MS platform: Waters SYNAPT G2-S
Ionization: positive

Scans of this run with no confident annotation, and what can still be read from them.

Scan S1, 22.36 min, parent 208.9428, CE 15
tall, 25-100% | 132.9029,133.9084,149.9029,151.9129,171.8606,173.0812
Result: Likely inorganic or metal-containing ion. This scan alone may not settle the call. The spectrum may be mixed.

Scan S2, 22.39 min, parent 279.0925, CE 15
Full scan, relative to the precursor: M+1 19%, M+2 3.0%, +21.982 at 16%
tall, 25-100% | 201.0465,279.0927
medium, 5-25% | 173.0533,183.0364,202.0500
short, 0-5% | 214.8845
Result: Losses from the precursor: C6H6 to 201.0465. [M+H]+ of C18H15OP; best candidate, uncertain: Triphenylphosphine oxide, O=P(c1ccccc1)(c1ccccc1)c1ccccc1. This scan alone may not settle the call.
Candidates for C18H15OP [M+H]+, with the chance of each: Triphenylphosphine oxide, O=P(c1ccccc1)(c1ccccc1)c1ccccc1, p=0.58; not listed, p=0.42

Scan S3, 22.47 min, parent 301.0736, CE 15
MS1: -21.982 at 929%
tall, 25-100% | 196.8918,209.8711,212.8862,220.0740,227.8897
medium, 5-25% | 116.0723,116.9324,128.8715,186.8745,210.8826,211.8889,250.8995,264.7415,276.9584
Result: Ion formula probably C18H15NaOP+. Another ion of the same compound would help confirm this. Much of the strong signal is not assigned to this ion.

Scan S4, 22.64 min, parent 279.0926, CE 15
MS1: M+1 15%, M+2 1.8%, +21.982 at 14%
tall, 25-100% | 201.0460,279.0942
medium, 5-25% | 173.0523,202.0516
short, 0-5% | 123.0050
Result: [M+H]+ of C18H15OP; best candidate, uncertain: Triphenylphosphine oxide, O=P(c1ccccc1)(c1ccccc1)c1ccccc1. This scan alone may not settle the call.
Candidates for C18H15OP [M+H]+, with the chance of each: Triphenylphosphine oxide, O=P(c1ccccc1)(c1ccccc1)c1ccccc1, p=0.58; not listed, p=0.42

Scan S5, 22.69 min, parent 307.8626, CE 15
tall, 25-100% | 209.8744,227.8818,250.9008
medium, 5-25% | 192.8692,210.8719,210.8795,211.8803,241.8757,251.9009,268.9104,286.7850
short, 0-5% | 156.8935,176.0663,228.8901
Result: Likely inorganic or metal-containing ion. This scan alone may not settle the call. The spectrum may be mixed.

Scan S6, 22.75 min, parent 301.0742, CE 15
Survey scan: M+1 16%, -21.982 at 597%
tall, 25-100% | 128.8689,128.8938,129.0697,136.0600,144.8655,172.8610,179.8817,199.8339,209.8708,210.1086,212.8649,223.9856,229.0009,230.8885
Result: The ion is C18H15NaOP+. Another ion of the same compound would help confirm this. Much of the strong signal is not assigned to this ion.

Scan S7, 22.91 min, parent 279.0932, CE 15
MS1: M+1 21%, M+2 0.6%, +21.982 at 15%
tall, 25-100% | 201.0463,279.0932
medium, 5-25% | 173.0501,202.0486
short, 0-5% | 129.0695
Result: [M+H]+ of C18H15OP; best candidate, uncertain: Triphenylphosphine oxide, O=P(c1ccccc1)(c1ccccc1)c1ccccc1. This scan alone may not settle the call.
Candidates for C18H15OP [M+H]+, with the chance of each: Triphenylphosphine oxide, O=P(c1ccccc1)(c1ccccc1)c1ccccc1, p=0.52; not listed, p=0.48

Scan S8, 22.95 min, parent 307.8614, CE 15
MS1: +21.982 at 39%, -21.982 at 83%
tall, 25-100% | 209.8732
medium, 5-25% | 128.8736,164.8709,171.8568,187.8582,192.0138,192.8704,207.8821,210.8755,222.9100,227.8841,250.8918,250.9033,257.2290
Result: Likely inorganic or metal-containing ion. This scan alone may not settle the call.

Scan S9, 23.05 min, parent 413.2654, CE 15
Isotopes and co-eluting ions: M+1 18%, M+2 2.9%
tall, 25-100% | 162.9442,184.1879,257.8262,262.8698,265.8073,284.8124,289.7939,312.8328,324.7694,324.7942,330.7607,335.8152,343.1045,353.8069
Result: No formula scored well. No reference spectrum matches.

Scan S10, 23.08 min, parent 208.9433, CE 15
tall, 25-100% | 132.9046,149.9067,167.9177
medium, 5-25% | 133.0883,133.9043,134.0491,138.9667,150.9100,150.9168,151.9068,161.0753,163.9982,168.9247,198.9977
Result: Likely inorganic or metal-containing ion. The spectrum may be mixed.

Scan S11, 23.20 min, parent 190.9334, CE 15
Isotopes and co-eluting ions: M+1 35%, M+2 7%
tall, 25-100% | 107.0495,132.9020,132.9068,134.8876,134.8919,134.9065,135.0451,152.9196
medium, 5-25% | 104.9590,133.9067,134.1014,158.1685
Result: Likely inorganic or metal-containing ion. This scan alone may not settle the call.

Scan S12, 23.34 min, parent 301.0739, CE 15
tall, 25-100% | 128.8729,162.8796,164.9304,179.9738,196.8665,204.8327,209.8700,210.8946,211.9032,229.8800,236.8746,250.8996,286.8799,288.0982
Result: The ion is C18H15NaOP+. Another ion of the same compound would help confirm this. Much of the strong signal is not assigned to this ion. The spectrum may be mixed.

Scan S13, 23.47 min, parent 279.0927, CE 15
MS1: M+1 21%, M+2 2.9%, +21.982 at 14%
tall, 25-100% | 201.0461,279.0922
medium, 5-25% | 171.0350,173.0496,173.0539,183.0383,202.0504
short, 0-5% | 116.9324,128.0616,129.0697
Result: [M+H]+ of C18H15OP; best candidate, uncertain: Triphenylphosphine oxide, O=P(c1ccccc1)(c1ccccc1)c1ccccc1. This scan alone may not settle the call.
Candidates for C18H15OP [M+H]+, with the chance of each: Triphenylphosphine oxide, O=P(c1ccccc1)(c1ccccc1)c1ccccc1, p=0.69; not listed, p=0.31

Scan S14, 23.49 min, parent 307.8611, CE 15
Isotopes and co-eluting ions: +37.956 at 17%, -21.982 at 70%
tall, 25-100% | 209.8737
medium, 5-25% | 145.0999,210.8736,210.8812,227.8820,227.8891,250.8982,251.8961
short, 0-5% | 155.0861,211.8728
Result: Likely inorganic or metal-containing ion.

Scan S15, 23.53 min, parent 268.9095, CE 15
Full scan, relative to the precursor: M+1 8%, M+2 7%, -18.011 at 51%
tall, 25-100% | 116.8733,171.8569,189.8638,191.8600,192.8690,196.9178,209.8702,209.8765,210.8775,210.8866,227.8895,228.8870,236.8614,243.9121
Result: No formula scored well. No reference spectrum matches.

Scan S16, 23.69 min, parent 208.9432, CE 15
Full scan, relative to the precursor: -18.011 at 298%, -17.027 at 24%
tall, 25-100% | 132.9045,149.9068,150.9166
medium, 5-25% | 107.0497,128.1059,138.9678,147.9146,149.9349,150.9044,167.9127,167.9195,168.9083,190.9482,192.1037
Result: Likely inorganic or metal-containing ion.

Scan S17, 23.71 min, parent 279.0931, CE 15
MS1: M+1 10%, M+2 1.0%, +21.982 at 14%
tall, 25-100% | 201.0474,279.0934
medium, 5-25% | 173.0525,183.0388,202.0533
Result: Losses from the precursor: C6H6 to 201.0474. [M+H]+ of C18H15OP; best candidate, uncertain: Triphenylphosphine oxide, O=P(c1ccccc1)(c1ccccc1)c1ccccc1. This scan alone may not settle the call.
Candidates for C18H15OP [M+H]+, with the chance of each: Triphenylphosphine oxide, O=P(c1ccccc1)(c1ccccc1)c1ccccc1, p=0.70; not listed, p=0.30

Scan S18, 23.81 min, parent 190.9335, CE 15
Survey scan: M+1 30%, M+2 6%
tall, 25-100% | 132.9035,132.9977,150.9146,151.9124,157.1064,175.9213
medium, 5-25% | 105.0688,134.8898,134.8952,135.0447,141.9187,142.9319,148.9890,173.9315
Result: Likely inorganic or metal-containing ion. This scan alone may not settle the call.

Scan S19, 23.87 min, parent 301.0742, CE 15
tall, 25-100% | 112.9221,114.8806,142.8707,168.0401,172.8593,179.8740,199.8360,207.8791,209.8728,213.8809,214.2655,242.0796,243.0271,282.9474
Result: The ion is C18H15NaOP+. Another ion of the same compound would help confirm this. Much of the strong signal is not assigned to this ion. The spectrum may be mixed.

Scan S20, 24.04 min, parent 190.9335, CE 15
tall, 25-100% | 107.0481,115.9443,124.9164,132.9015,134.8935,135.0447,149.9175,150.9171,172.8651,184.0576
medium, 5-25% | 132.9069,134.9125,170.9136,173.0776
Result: Likely inorganic or metal-containing ion. This scan alone may not settle the call.

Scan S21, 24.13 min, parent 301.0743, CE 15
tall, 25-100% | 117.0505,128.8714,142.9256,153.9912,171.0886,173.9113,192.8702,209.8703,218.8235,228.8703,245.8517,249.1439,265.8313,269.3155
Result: Ion formula probably C18H15NaOP+. Another ion of the same compound would help confirm this. Much of the strong signal is not assigned to this ion. The spectrum may be mixed.

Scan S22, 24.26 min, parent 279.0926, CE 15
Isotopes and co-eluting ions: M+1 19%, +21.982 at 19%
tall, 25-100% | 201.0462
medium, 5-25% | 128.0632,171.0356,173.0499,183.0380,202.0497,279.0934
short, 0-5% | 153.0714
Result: Losses from the precursor: C6H6 to 201.0462. [M+H]+ of C18H15OP; best candidate, uncertain: Triphenylphosphine oxide, O=P(c1ccccc1)(c1ccccc1)c1ccccc1. This scan alone may not settle the call.
Candidates for C18H15OP [M+H]+, with the chance of each: Triphenylphosphine oxide, O=P(c1ccccc1)(c1ccccc1)c1ccccc1, p=0.66; not listed, p=0.34

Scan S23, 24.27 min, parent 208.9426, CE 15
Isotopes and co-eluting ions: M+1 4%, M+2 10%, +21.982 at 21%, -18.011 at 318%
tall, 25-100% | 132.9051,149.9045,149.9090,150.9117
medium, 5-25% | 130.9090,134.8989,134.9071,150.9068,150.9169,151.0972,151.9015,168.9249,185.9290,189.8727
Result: Likely inorganic or metal-containing ion.

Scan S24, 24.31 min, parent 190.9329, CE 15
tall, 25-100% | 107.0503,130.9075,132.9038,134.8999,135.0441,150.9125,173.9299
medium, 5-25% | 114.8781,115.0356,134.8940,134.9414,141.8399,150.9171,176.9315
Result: Likely inorganic or metal-containing ion. This scan alone may not settle the call.

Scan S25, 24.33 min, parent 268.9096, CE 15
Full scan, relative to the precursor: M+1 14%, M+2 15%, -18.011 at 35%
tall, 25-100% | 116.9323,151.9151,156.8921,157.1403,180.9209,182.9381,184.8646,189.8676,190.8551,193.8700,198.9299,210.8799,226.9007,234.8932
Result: Losses from the precursor: C2H2O to 226.9007. No formula scored well. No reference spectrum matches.

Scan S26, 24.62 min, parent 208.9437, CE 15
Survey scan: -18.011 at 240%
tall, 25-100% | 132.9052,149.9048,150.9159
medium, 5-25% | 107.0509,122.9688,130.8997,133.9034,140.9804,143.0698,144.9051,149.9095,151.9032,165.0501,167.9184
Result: Likely inorganic or metal-containing ion. This scan alone may not settle the call.

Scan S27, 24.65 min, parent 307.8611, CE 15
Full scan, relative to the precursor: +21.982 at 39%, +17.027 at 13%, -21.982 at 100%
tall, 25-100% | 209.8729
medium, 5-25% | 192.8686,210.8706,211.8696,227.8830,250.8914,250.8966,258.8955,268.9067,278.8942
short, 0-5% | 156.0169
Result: Likely inorganic or metal-containing ion.

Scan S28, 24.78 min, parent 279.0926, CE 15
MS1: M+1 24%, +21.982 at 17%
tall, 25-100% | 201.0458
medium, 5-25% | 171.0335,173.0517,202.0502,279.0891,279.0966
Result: The ion is C18H16OP+. This scan alone may not settle the call.

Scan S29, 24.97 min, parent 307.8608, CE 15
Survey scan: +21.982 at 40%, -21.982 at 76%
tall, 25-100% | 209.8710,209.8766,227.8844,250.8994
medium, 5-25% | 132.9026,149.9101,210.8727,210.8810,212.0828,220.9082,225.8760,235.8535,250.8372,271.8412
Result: Likely inorganic or metal-containing ion. This scan alone may not settle the call.
